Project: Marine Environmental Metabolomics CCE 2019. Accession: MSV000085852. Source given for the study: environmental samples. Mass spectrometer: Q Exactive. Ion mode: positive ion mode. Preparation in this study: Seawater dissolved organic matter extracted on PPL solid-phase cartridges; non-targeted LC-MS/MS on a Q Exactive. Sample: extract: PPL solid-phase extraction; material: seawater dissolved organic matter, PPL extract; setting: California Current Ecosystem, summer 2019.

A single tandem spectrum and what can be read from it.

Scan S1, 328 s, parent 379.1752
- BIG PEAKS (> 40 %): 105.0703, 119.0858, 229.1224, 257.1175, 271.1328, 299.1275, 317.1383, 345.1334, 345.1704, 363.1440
C20H27O7+; most likely C20H26O7 as [M+H]+. No structure assigned.
Peaks:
  105.0703 = C8H9+
  119.0858 = C9H11+
  229.1224 = C15H17O2+ (loss of C5H10O5)
  257.1175 = C16H17O3+ (loss of C4H10O4)
  271.1328 = C17H19O3+ (loss of C3H8O4)
  345.1334 = C19H21O6+ (loss of CH6O)
  363.1440 = C19H23O7+ (loss of CH4)
